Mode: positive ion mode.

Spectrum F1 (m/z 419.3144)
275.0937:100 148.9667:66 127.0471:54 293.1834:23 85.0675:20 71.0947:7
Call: The ion is C26H43O4+. A better scan would help confirm this. Much of the strong signal is not assigned to this ion. It comes off at 839 s.

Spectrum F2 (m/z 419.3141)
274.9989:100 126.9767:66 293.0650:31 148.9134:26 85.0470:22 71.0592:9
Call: Tentative composition C26H43O4+. A better scan would help confirm this. Much of the strong signal is not assigned to this ion. It comes off at 810 s.

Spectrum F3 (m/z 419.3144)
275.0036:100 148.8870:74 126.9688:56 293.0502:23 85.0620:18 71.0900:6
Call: The ion is C26H43O4+. A better scan would help confirm this. Much of the strong signal is not assigned to this ion. It comes off at 865 s.

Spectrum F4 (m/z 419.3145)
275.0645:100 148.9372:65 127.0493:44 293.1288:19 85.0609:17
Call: The ion is C26H43O4+. A better scan would help confirm this. Much of the strong signal is not assigned to this ion. It comes off at 848 s.

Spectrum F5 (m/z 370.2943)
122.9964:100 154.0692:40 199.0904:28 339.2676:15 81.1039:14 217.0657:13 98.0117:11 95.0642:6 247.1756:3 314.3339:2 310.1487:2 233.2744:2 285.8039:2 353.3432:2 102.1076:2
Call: Tentative composition C21H40NO4+. It comes off at 849 s.

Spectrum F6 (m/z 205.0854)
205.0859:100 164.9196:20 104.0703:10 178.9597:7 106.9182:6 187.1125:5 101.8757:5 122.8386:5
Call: Tentative composition C12H13O3+. A better scan would help confirm this. It comes off at 853 s.

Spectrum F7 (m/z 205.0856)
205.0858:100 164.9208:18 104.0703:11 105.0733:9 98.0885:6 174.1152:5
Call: Tentative composition C12H13O3+. A better scan would help confirm this. It comes off at 872 s.

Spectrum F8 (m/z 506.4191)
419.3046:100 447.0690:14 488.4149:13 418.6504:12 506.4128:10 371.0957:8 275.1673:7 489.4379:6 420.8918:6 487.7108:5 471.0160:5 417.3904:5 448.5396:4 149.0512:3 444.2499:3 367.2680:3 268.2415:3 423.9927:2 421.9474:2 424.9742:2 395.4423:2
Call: Tentative composition C31H56NO4+. It comes off at 845 s.

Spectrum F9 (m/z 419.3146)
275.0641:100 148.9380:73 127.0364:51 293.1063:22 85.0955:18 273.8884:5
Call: Tentative composition C26H43O4+. A better scan would help confirm this. Much of the strong signal is not assigned to this ion. It comes off at 856 s.

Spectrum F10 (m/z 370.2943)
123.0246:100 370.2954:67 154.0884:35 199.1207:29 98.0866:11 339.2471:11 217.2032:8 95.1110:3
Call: Tentative composition C21H40NO4+. A better scan would help confirm this. Much of the strong signal is not assigned to this ion. It comes off at 857 s.

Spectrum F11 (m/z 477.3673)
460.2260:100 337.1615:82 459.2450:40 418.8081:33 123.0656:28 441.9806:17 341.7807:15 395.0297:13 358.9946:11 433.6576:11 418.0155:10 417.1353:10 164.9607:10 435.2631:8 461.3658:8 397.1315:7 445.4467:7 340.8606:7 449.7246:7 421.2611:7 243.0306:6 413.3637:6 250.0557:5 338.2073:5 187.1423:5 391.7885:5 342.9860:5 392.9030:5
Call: Tentative composition C28H49N2O4+. A better scan would help confirm this. Much of the strong signal is not assigned to this ion. It comes off at 848 s.

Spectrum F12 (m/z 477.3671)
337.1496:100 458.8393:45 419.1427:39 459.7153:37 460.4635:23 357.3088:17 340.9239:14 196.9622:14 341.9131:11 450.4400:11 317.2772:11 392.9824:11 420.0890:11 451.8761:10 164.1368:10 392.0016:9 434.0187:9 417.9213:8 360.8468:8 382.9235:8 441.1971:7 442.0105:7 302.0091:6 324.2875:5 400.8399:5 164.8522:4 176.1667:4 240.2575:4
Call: Tentative composition C28H49N2O4+. A better scan would help confirm this. Much of the strong signal is not assigned to this ion. It comes off at 825 s.

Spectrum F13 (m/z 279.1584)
149.0232:100[C8H5O3+] 220.9709:2
Call: Ion C16H23O4+, likely [M+H]+ of C16H22O4; structure open. Class: Benzene and substituted derivatives. Estimated probability 0.81. It comes off at 859 s.
Possible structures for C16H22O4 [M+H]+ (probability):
- Octyl hydrogen phthalate, CCCCCCCCOC(=O)c1ccccc1C(=O)O, p=0.25
- Dibutyl phthalate, CCCCOC(=O)c1ccccc1C(=O)OCCCC, p=0.07
- Diisobutyl phthalate, CC(C)COC(=O)c1ccccc1C(=O)OCC(C)C, p=0.06
- something else, p=0.62

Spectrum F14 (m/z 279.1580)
149.0232:100[C8H5O3+] 220.9724:2
Call: Ion C16H23O4+, likely [M+H]+ of C16H22O4; structure open. Class: Benzene and substituted derivatives. Estimated probability 0.81. It comes off at 813 s.
Possible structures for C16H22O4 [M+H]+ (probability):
- Octyl hydrogen phthalate, CCCCCCCCOC(=O)c1ccccc1C(=O)O, p=0.25
- Diisobutyl phthalate, CC(C)COC(=O)c1ccccc1C(=O)OCC(C)C, p=0.06
- Dibutyl phthalate, CCCCOC(=O)c1ccccc1C(=O)OCCCC, p=0.06
- something else, p=0.63

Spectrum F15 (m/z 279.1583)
149.0232:100[C8H5O3+] 220.9686:3
Call: Ion C16H23O4+, likely [M+H]+ of C16H22O4; structure open. Estimated probability 0.89. It comes off at 850 s.
Possible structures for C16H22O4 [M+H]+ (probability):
- Diisobutyl phthalate, CC(C)COC(=O)c1ccccc1C(=O)OCC(C)C, p=0.26
- Dibutyl phthalate, CCCCOC(=O)c1ccccc1C(=O)OCCCC, p=0.06
- Octyl hydrogen phthalate, CCCCCCCCOC(=O)c1ccccc1C(=O)O, p=0.06
- something else, p=0.62

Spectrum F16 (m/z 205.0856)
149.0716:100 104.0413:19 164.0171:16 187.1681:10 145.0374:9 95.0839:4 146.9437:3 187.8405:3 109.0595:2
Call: Tentative composition C12H13O3+. A better scan would help confirm this. Much of the strong signal is not assigned to this ion. It comes off at 863 s.

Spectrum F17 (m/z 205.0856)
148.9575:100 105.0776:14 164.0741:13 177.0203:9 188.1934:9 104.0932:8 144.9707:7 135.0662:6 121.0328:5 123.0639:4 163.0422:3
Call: Tentative composition C12H13O3+. A better scan would help confirm this. Much of the strong signal is not assigned to this ion. It comes off at 873 s.

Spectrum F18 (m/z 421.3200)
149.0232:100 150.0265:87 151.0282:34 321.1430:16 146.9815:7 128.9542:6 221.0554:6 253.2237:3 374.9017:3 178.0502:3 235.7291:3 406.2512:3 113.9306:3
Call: Tentative composition C26H43O4+. The selected precursor is its M+2 isotope peak. It comes off at 834 s.

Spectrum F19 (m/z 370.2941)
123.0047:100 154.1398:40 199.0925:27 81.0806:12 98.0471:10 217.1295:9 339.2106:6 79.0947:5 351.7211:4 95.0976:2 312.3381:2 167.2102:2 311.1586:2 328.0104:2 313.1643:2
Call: Tentative composition C21H40NO4+. A better scan would help confirm this. Much of the strong signal is not assigned to this ion. It comes off at 826 s.

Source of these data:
Mass spectrometer: LTQ Velos ETD
Study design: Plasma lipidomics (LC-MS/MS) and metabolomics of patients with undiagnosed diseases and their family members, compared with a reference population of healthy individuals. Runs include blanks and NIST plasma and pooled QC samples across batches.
Method: LC-MS/MS lipidomics, positive mode
Run type: blank
Title: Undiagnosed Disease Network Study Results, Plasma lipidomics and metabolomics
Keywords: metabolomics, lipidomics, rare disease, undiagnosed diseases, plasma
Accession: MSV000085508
